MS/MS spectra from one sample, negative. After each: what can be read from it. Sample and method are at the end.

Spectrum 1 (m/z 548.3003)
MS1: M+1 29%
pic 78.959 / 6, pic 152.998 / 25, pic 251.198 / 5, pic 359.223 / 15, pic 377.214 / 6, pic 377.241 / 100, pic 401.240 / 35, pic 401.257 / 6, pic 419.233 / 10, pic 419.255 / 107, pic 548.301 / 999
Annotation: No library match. Candidate ion formulas, none certain: C26H47NO9P-, score 0.37. Losses from the precursor: C5H7NO3 to 419.255. It comes off at 72 s. CE 30.

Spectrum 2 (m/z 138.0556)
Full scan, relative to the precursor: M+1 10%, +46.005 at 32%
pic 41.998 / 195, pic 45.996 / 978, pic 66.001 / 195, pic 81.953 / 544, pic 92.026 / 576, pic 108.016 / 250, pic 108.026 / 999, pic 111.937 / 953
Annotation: Likely formula C7H9NO2 ([M-H]-, ion C7H8NO2-). Much of the strong signal is not assigned to this ion. It comes off at 69 s. CE 30.

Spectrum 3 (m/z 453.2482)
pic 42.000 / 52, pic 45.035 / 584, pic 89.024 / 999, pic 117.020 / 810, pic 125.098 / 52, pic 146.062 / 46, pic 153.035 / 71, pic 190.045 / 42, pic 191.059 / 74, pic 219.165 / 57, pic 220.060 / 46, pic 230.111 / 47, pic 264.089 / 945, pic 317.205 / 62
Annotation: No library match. Candidate ion formulas, none certain: C25H33N4O4-, score 0.13. By mass alone: 45.035 C2H5O-. The spectrum may be mixed. It comes off at 67 s. CE 30.

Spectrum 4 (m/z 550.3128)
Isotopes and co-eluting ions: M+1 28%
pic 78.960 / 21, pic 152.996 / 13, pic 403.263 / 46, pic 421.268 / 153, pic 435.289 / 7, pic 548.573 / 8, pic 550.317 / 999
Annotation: Best ion formula, uncertain: C26H49NO9P-. It comes off at 68 s. CE 30.

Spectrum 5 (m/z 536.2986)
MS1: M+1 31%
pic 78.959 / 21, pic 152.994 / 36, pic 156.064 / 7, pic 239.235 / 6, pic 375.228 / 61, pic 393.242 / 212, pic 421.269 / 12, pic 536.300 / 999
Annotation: Likely formula C25H48NO9P ([M-H]-, ion C25H47NO9P-). Estimated probability 0.85. It comes off at 67 s. CE 30.
Peak assignments: m/z 78.959 O3P- | m/z 152.994 C3H6O5P- | m/z 375.228 C19H36O5P- | m/z 393.242 C19H38O6P- | m/z 421.269 C21H42O6P- | m/z 536.300 C25H47NO9P- (precursor)

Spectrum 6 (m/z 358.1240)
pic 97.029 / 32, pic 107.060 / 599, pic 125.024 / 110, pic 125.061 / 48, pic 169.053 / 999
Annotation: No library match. Candidate ion formulas, none certain: C14H20N3O8-, score 0.48; C12H25NO9P-, score 0.18; C18H20N3O3S-, score 0.14. It comes off at 68 s. CE 30.

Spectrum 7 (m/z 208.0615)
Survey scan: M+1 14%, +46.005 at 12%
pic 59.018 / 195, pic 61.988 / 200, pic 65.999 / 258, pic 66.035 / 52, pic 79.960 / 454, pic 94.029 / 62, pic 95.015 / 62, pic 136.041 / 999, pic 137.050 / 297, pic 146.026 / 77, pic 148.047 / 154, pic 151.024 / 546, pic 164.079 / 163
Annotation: Best ion formula, uncertain: C10H10NO4-. A better scan would help confirm this. Estimated probability 0.72. It comes off at 72 s. CE 30.
Peak assignments: m/z 65.999 C3NO- | m/z 66.035 C4H4N- | m/z 94.029 C5H4NO- | m/z 95.015 C5H3O2- | m/z 136.041 C7H6NO2-

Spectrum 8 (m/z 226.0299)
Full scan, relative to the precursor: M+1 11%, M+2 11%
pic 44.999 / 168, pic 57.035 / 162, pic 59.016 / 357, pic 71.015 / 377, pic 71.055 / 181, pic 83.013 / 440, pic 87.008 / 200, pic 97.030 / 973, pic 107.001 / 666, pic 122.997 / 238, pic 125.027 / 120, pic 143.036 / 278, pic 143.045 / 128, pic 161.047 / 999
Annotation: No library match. No confident formula. By mass alone: 87.008 C3H3O3-, 71.015 C3H3O2-, 57.035 C3H5O-. It comes off at 68 s. CE 30.

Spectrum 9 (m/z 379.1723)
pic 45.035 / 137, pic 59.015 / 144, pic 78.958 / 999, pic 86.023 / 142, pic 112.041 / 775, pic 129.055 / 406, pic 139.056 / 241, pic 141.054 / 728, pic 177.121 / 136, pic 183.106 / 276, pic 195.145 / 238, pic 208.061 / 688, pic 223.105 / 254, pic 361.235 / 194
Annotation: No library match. No confident formula. By mass alone: 86.023 C3H4NO2-, 59.015 C2H3O2-, 45.035 C2H5O-. It comes off at 73 s. CE 30.

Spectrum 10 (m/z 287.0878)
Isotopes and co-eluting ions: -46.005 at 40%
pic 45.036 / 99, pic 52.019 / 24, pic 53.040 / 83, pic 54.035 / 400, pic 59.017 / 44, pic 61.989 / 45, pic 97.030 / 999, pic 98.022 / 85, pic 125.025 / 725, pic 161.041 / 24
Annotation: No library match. No confident formula. By mass alone: 54.035 C3H4N-, 45.036 C2H5O-. It comes off at 72 s. CE 30.

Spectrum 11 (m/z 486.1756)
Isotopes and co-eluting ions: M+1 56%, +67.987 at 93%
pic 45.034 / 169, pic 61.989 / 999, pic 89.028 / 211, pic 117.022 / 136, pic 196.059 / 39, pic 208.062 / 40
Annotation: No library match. Candidate ion formulas, none certain: C25H28NO9-, score 0.44. By mass alone: 45.034 C2H5O-. It comes off at 70 s. CE 30.

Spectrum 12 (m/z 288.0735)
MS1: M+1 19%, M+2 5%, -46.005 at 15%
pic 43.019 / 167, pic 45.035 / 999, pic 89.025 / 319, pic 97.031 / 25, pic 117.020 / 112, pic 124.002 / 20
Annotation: Best ion formula, uncertain: C11H14NO8-. Estimated probability 0.61. It comes off at 70 s. CE 30.
Peak assignments: m/z 43.019 C2H3O- | m/z 45.035 C2H5O- | m/z 89.025 C3H5O3- | m/z 117.020 C4H5O4-

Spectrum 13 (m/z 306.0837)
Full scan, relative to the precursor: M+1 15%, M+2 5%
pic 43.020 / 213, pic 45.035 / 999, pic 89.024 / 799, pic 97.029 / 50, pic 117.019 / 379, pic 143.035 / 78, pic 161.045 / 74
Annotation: Best ion formula, uncertain: C11H16NO9-. Estimated probability 0.50. It comes off at 71 s. CE 30.
Peak assignments: m/z 43.020 C2H3O- | m/z 45.035 C2H5O- | m/z 89.024 C3H5O3- | m/z 97.029 C5H5O2- | m/z 117.019 C4H5O4- | m/z 143.035 C6H7O4- | m/z 161.045 C6H9O5-

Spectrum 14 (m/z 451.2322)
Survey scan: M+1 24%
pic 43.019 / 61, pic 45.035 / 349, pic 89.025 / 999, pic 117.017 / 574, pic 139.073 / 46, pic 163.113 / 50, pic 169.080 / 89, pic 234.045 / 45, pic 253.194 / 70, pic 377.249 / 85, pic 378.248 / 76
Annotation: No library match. No confident formula. By mass alone: 45.035 C2H5O-, 43.019 C2H3O-. It comes off at 72 s. CE 30.

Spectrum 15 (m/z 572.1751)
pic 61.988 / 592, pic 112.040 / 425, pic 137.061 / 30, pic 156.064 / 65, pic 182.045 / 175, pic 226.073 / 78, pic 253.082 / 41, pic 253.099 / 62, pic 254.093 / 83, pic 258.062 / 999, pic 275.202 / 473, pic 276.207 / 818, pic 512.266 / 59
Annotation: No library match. Candidate ion formulas, none certain: C28H30NO12-, score 0.55. Assuming C28H30NO12-: assigned ions: 258.062 C10H12NO7-, 253.099 C20H13-, 226.073 C10H12NO5-, 182.045 C8H8NO4-, 112.040 C5H6NO2-. The spectrum may be mixed. It comes off at 71 s. CE 30.

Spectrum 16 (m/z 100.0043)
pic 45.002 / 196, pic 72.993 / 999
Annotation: Likely formula C3H3NO3 ([M-H]-, ion C3H2NO3-). Estimated probability 0.78. The spectrum may be mixed. It comes off at 67 s. CE 30.
Peak assignments: m/z 72.993 C2HO3-

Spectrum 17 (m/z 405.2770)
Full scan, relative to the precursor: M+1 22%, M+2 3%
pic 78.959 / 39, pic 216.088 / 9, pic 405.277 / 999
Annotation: Best ion formula, uncertain: C21H42O5P-. A better scan would help confirm this. Estimated probability 0.77. It comes off at 67 s. CE 30.
Peak assignments: m/z 78.959 O3P- | m/z 405.277 C21H42O5P- (precursor)

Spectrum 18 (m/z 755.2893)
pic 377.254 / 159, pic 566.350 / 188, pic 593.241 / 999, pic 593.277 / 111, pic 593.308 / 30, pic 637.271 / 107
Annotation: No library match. Candidate ion formulas, none certain: C32H52O18P-, score 0.47; C32H51O20-, score 0.21. Losses from the precursor: C6H10O5 to 593.241. The spectrum may be mixed. It comes off at 71 s. CE 30.

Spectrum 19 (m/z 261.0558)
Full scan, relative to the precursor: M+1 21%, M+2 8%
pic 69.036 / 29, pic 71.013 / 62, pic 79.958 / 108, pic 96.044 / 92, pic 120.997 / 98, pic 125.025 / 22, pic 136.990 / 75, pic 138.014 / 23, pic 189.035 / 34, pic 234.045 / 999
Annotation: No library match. Candidate ion formulas, none certain: C9H13N2O5S-, score 0.28. Losses from the precursor: HCN to 234.045. By mass alone: 71.013 C3H3O2-. It comes off at 70 s. CE 30.

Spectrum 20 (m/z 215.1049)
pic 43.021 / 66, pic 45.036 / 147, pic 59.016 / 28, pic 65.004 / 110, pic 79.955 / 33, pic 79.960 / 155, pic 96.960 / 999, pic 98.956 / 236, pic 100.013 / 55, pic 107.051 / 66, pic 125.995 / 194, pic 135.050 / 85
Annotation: Best ion formula, uncertain: C12H16NaO2-. Another ion of the same compound would help confirm this. Much of the strong signal is not assigned to this ion. The spectrum may be mixed. It comes off at 72 s. CE 30.

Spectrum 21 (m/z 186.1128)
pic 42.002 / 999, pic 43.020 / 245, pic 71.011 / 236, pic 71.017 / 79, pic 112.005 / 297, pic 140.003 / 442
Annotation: Composition C9H16NO3-; not identified further. A better scan would help confirm this. Much of the strong signal is not assigned to this ion. The spectrum may be mixed. It comes off at 70 s. CE 30.

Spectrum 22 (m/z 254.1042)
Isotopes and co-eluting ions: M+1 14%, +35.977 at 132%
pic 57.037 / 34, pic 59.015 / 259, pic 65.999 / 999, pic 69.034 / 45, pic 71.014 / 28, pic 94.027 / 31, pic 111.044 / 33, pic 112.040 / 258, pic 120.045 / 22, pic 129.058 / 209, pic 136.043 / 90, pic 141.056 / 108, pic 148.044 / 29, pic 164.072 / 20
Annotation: Likely formula C12H17NO5 ([M-H]-, ion C12H16NO5-). Estimated probability 0.75. It comes off at 74 s. CE 30.
Peak assignments: m/z 59.015 C2H3O2- | m/z 65.999 C3NO- | m/z 69.034 C4H5O- | m/z 112.040 C5H6NO2- | m/z 141.056 C7H9O3-

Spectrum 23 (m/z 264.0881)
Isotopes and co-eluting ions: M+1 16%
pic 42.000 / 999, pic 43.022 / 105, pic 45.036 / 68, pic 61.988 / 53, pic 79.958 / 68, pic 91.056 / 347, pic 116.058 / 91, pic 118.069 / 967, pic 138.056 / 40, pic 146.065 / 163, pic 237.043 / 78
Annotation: Likely formula C13H15NO5 ([M-H]-, ion C13H14NO5-). A better scan would help confirm this. Estimated probability 0.72. It comes off at 70 s. CE 30.
Peak assignments: m/z 42.000 CNO- | m/z 45.036 C2H5O- | m/z 91.056 C7H7-
Structure candidates for C13H15NO5 [M-H]-, most likely first: 2-[(2-ethoxy-2-oxoacetyl)amino]-3-phenylpropanoic acid, CCOC(=O)C(=O)NC(Cc1ccccc1)C(=O)O (0.26) | something else (0.74)

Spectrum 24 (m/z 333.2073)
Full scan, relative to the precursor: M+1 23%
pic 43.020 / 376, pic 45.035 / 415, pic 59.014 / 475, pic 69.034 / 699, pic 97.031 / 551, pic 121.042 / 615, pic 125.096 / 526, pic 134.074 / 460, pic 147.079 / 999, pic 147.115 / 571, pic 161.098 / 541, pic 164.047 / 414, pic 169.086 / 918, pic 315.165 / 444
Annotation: Best ion formula, uncertain: C20H29O4-. Estimated probability 0.81. It comes off at 70 s. CE 30.
Peak assignments: m/z 43.020 C2H3O- | m/z 45.035 C2H5O- | m/z 59.014 C2H3O2- | m/z 69.034 C4H5O- | m/z 97.031 C5H5O2- | m/z 125.096 C8H13O- | m/z 161.098 C11H13O- | m/z 169.086 C9H13O3-

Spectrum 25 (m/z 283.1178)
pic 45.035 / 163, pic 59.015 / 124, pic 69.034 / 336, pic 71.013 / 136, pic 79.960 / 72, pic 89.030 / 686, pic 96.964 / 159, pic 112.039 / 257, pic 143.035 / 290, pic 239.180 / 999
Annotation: Best ion formula, uncertain: C14H19O6-. A better scan would help confirm this. The spectrum may be mixed. It comes off at 72 s. CE 30.

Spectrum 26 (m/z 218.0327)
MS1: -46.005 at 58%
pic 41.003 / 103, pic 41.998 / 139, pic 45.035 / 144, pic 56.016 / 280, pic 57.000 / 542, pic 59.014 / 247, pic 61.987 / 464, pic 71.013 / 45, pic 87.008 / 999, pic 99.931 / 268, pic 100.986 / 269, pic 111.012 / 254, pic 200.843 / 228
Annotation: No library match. Candidate ion formulas, none certain: C6H9N3O4P-, score 0.63. Assuming C6H9N3O4P-: peaks explained: 56.016 C2H2NO-, 45.035 C2H5O-, 41.998 CNO-, 41.003 C2HO-. It comes off at 72 s. CE 30.

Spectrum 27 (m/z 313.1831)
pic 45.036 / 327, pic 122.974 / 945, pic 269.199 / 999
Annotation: Best ion formula, uncertain: C20H25O3-. Another ion of the same compound would help confirm this. Much of the strong signal is not assigned to this ion. It comes off at 68 s. CE 30.

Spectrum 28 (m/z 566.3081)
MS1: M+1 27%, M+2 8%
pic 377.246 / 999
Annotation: Best ion formula, uncertain: C26H49NO10P-. Estimated probability 0.54. It comes off at 71 s. CE 30.
Peak assignments: m/z 377.246 C19H38O5P-

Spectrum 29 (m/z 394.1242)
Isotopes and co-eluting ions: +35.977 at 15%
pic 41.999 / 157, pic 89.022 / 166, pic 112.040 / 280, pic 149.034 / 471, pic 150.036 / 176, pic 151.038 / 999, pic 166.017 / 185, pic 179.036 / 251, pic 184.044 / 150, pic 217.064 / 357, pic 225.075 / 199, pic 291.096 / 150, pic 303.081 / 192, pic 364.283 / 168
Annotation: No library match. Candidate ion formulas, none certain: C18H24N3O3S2-, score 0.11. It comes off at 74 s. CE 30.

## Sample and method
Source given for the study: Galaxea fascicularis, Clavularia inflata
Acquired on: ABI Sciex 6600 TripleTOF
Preparation in this study: Frozen holobiont ground, extracted with methanol/acetonitrile/water (2:2:1), dried, reconstituted in acetonitrile/water; HILIC (BEH Amide) LC-MS/MS on TripleTOF 6600, IDA, positive and negative modes.
Run details: time: 72 h; material: whole coral holobiont; method: HILIC, negative mode; treatment: control (27 °C); chromatography: HILIC; ACQUITY UPLC BEH Amide (100 x 2.1mm,1.7um)
Study: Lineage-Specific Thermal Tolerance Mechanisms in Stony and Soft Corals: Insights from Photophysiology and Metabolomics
